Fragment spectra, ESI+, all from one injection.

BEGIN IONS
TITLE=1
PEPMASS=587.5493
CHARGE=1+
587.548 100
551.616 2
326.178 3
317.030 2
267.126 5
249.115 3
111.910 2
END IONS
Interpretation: Ion formula C36H72N2NaO2+; adduct and structure open. This ion alone may not settle the call. Elutes at 5.8 min.

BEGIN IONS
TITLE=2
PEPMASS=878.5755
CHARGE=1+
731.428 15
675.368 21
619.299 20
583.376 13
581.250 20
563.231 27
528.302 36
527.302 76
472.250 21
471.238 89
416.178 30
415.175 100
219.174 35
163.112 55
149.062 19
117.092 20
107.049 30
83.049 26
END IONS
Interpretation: C52H80NO10+; most likely C52H76O10 as [M+NH4]+. No structure assigned. A better scan would help confirm this. Elutes at 5.8 min.

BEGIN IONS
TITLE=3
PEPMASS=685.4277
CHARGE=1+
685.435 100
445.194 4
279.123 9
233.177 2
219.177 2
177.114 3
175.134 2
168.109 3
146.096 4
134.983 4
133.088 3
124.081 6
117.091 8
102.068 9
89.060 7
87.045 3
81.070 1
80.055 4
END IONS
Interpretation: Not annotated. Elutes at 5.8 min.

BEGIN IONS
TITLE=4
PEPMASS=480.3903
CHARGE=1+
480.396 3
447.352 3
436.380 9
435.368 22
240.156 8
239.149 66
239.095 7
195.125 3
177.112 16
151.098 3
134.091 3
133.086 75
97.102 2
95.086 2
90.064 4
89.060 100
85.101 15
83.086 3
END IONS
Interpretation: Peaks explained: 435.368 C24H51O6+, 239.149 C10H23O6+, 85.101 C6H13+. Best ion formula, uncertain: C25H54NO7+. Elutes at 5.8 min.

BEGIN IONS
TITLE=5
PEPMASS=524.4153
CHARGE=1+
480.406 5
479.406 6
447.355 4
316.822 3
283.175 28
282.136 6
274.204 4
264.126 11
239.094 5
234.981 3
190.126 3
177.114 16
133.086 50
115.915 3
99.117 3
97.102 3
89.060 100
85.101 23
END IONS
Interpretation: Assigned ions: 283.175 C12H27O7+, 85.101 C6H13+. C27H58NO8+; most likely C27H54O8 as [M+NH4]+. No structure assigned. Elutes at 5.8 min.

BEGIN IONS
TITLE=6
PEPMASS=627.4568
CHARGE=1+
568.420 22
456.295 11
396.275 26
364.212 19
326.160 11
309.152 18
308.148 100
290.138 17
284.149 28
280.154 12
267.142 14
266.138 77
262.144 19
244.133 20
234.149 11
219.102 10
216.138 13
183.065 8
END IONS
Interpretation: Peaks explained: 568.420 C32H58NO7+, 396.275 C22H38NO5+, 308.148 C16H22NO5+, 284.149 C14H22NO5+, 266.138 C14H20NO4+, 244.133 C15H18NO2+. Best ion formula, uncertain: C34H63N2O8+. Elutes at 5.8 min.

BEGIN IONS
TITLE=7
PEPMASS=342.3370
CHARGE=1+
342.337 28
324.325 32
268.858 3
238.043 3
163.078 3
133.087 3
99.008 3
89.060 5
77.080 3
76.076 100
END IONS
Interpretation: [M+H]+ of C21H43NO2; a weak lead is N-(2-hydroxypropyl)octadecanamide, CCCCCCCCCCCCCCCCCC(=O)NCC(C)O or something close to it. Class: Fatty Acyls. Elutes at 5.8 min.
Structure candidates for C21H43NO2 [M+H]+, most likely first: N-(2-hydroxypropyl)octadecanamide, CCCCCCCCCCCCCCCCCC(=O)NCC(C)O 0.57; other 0.43

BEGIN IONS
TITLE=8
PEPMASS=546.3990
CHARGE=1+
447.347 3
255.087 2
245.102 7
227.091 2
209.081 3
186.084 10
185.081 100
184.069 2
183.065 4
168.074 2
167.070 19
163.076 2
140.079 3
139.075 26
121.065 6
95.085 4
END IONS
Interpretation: Best ion formula, uncertain: C27H57NNaO8+. This ion alone may not settle the call. Elutes at 5.8 min.

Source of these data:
Organism: Zea mays with Bacillus subtilis
Acquired on: Q-Exactive
Preparation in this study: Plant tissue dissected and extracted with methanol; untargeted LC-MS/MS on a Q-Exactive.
Material: corn plant tissue
Treatment: Bacillus subtilis inoculation
Extract: methanol
Data set: Corn-Bacillus Interaction V
Tags: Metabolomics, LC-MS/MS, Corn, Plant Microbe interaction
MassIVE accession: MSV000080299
